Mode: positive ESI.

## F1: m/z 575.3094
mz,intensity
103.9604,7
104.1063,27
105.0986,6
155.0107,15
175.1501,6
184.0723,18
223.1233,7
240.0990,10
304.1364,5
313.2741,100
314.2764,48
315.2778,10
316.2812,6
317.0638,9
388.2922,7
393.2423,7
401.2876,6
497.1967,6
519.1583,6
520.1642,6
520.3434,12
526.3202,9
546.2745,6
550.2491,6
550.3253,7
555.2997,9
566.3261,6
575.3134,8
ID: Small ions: 104.1063 C5H14NO+. Possible markers: 104.1063 (choline). It comes off at 6.6 min.

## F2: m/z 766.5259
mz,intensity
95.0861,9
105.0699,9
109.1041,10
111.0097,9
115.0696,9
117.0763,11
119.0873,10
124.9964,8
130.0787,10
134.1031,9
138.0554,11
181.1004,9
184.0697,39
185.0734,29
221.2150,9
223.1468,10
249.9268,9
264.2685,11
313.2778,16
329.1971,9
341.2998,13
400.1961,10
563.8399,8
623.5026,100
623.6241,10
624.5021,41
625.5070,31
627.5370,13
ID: Precursor loses C2H8NO4P to 625.5070. Small ions: 138.0554 C7H8NO2+, 105.0699 C8H9+, 95.0861 C7H11+. It comes off at 9.4 min.

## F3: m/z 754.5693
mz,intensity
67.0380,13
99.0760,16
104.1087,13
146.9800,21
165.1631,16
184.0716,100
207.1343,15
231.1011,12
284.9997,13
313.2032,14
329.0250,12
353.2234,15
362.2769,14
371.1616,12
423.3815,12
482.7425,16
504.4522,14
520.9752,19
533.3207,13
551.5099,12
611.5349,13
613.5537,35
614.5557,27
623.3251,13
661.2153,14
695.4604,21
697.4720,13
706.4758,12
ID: Tentative composition C43H81NO7P+. A better scan would help confirm this. It comes off at 10.0 min.

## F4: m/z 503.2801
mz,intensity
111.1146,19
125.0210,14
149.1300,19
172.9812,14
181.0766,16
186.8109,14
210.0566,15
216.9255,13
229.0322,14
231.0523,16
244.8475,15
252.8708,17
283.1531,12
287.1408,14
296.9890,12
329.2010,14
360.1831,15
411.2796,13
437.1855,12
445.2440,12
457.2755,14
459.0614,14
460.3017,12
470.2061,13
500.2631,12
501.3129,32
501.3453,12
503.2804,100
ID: Precursor loses CH2O2 to 457.2755. It comes off at 10.9 min.

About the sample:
Species: Mus musculus
MS platform: maXis
Study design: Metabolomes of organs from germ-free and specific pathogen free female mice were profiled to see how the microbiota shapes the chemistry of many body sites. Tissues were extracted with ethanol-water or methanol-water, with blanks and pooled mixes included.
Sample metadata: health: healthy; sex: female; extract: ethanol-water (9:1); genotype: germ free; method: extraction ethanol-water (9:1); C18 positive ESI
Project: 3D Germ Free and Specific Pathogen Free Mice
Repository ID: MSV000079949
